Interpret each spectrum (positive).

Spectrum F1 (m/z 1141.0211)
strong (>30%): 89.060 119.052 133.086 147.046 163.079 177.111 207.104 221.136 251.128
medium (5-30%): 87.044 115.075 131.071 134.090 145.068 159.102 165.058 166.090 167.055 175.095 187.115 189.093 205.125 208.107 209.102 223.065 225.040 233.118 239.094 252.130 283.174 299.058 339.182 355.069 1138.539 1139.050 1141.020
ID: Low-mass fragments fit 159.102 C8H15O3+, 89.060 C4H9O2+, 87.044 C4H7O2+. Formula: undetermined. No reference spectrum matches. RT 9.4 min.

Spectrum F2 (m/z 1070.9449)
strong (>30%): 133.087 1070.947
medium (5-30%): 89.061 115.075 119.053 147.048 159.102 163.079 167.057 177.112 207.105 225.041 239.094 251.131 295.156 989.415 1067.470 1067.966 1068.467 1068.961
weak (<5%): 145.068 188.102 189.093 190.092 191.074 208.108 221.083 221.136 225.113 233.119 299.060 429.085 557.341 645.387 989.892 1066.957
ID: Low-mass fragments fit 133.087 C6H13O3+, 89.061 C4H9O2+. Formula: undetermined. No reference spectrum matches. RT 9.9 min.

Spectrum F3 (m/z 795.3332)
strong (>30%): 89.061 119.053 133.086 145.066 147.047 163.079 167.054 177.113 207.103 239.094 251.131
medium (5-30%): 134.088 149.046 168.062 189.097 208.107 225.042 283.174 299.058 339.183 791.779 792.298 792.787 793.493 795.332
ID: Low-mass fragments fit 133.086 C6H13O3+, 89.061 C4H9O2+. Formula: undetermined. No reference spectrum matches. RT 9.7 min.

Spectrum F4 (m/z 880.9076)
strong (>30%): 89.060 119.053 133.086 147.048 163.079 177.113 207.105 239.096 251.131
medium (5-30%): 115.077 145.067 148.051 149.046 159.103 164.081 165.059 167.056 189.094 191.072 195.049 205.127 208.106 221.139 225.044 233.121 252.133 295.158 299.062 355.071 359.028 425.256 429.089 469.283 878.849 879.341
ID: Low-mass fragments fit 133.086 C6H13O3+, 89.060 C4H9O2+. Formula: undetermined. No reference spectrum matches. RT 9.4 min.

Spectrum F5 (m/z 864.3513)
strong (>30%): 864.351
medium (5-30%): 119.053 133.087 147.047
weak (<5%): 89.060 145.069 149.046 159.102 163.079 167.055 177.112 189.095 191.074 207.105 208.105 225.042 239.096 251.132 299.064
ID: Low-mass fragments fit 159.102 C8H15O3+, 133.087 C6H13O3+, 89.060 C4H9O2+. Formula: undetermined. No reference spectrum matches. RT 9.6 min.

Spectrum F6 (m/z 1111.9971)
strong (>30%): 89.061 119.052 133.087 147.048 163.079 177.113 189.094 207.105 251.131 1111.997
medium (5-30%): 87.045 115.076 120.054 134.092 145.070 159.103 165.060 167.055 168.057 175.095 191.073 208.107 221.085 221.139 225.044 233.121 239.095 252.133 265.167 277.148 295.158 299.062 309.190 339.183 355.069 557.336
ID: Low-mass fragments fit 159.103 C8H15O3+, 133.087 C6H13O3+, 115.076 C6H11O2+, 89.061 C4H9O2+, 87.045 C4H7O2+. Formula: undetermined. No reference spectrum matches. RT 9.8 min.

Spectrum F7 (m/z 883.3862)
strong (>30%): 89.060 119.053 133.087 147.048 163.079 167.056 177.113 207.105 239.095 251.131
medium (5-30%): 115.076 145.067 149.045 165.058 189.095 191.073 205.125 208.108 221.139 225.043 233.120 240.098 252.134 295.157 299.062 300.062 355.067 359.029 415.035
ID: Low-mass fragments fit 133.087 C6H13O3+, 115.076 C6H11O2+, 89.060 C4H9O2+. Formula: undetermined. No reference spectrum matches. RT 9.4 min.

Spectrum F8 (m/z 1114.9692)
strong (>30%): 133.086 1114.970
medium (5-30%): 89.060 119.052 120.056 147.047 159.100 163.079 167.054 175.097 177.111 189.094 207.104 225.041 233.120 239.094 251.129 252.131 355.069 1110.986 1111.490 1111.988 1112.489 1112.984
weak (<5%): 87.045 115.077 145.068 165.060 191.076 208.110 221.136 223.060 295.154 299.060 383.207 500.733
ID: Low-mass fragments fit 89.060 C4H9O2+, 87.045 C4H7O2+. Formula: undetermined. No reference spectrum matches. RT 9.9 min.

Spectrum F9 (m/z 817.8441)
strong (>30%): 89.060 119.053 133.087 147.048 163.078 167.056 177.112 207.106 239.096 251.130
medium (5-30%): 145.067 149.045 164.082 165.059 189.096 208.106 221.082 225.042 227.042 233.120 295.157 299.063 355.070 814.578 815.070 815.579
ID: Low-mass fragments fit 133.087 C6H13O3+, 89.060 C4H9O2+. Formula: undetermined. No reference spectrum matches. RT 9.7 min.

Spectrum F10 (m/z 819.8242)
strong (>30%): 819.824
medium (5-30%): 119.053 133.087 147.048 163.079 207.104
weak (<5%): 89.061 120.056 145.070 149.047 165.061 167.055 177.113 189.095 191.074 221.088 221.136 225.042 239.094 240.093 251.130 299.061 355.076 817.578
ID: Low-mass fragments fit 133.087 C6H13O3+, 89.061 C4H9O2+. Formula: undetermined. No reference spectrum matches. RT 9.7 min.

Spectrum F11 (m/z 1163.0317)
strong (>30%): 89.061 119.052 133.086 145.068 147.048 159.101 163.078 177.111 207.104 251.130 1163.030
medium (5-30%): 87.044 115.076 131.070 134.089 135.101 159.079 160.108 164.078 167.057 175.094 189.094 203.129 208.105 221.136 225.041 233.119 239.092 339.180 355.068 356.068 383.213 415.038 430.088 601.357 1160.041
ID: Low-mass fragments fit 135.101 C6H15O3+, 133.086 C6H13O3+, 115.076 C6H11O2+, 87.044 C4H7O2+. Formula: undetermined. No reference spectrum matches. RT 9.3 min.

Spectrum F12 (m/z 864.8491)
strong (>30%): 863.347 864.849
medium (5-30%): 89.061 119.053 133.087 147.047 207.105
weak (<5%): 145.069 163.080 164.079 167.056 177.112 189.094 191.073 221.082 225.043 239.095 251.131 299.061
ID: Low-mass fragments fit 133.087 C6H13O3+, 89.061 C4H9O2+. Formula: undetermined. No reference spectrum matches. RT 9.5 min.

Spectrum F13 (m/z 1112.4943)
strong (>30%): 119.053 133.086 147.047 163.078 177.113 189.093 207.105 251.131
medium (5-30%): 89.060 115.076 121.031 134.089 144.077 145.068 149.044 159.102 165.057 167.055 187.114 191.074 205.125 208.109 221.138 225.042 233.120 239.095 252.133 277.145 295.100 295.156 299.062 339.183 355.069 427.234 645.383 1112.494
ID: Low-mass fragments fit 115.076 C6H11O2+, 89.060 C4H9O2+. Formula: undetermined. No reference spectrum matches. RT 9.8 min.

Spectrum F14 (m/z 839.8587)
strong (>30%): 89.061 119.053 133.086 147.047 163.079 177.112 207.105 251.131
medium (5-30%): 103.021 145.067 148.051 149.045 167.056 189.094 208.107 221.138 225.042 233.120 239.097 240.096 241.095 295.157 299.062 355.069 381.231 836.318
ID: Low-mass fragments fit 133.086 C6H13O3+, 89.061 C4H9O2+. Formula: undetermined. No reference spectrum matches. RT 9.6 min.

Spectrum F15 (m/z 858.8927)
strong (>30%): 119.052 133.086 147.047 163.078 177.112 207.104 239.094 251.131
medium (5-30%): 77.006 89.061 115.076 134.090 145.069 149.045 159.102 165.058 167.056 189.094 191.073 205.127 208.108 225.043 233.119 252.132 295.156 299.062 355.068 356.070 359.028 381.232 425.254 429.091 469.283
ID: Low-mass fragments fit 159.102 C8H15O3+, 133.086 C6H13O3+, 115.076 C6H11O2+, 89.061 C4H9O2+. Formula: undetermined. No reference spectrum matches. RT 9.5 min.

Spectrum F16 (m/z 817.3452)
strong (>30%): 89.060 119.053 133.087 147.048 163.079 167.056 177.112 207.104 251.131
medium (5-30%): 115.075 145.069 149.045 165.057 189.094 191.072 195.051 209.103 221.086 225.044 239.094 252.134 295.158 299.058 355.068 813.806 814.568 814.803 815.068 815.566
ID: Low-mass fragments fit 133.087 C6H13O3+, 89.060 C4H9O2+. Formula: undetermined. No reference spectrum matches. RT 9.7 min.

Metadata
Sample origin: Homo sapiens
Instrument: maXis
Study design: Skin swab metabolomics from transplant recipients on immunosuppressant therapy. Swabs were taken from face, hand and axilla at two visits (clinic ). The design supports comparing body sites within the same subjects.
Preparation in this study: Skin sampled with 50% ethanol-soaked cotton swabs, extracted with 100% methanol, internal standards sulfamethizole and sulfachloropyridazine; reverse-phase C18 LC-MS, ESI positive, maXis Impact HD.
This injection: time: lab visit; extract: methanol 100%; clinical group: transplant recipients, chronic illness; treatment: immunosuppressant therapy after organ transplant; side: Right; method: reverse phase C18, ESI positive, maXis Impact HD; material: face skin swab
Dataset: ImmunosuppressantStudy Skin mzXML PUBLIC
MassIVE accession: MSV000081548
